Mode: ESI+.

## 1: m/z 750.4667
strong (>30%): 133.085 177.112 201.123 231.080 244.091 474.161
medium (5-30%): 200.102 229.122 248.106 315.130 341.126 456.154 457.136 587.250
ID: Unassigned. Elutes at 427 s.

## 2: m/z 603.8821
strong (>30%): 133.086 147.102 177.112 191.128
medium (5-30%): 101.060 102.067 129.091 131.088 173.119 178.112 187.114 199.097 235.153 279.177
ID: Small ions: 147.102 C7H15O3+, 129.091 C7H13O2+, 101.060 C5H9O2+. Elutes at 434 s.

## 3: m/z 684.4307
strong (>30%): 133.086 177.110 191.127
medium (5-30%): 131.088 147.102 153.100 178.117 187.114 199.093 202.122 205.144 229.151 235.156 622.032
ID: Small ions: 147.102 C7H15O3+, 133.086 C6H13O3+. Often a marker: 133.086 (polyethylene glycol unit); isomers are possible. Elutes at 435 s.

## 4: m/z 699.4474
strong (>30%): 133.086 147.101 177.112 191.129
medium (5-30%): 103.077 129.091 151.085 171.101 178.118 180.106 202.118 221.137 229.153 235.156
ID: Small ions: 133.086 C6H13O3+. Often a marker: 133.086 (polyethylene glycol unit); isomers are possible. Elutes at 449 s.

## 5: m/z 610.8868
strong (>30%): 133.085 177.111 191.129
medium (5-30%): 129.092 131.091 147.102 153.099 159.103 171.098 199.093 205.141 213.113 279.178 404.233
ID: Small ions: 147.102 C7H15O3+. Elutes at 450 s.

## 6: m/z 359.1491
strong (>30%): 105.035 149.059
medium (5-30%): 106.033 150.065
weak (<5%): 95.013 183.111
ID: Tentatively Triethylene glycol dibenzoate, O=C(OCCOCCOCCOC(=O)c1ccccc1)c1ccccc1 (C20H22O6, [M+H]+). This ion alone may not settle the call. Estimated probability 0.53. Elutes at 475 s.
Peak assignments: 149.059: C9H9O2+; 95.013: C5H3O2+

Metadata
Source: Staphylococcus aureus
Instrument: maXis
Medium: BHI with XAD16
Setting: anaerobic
Strain: JE2
Treatment: monoculture
Material: culture XAD16 extract
Extract: methanol-water (4:1)
Method: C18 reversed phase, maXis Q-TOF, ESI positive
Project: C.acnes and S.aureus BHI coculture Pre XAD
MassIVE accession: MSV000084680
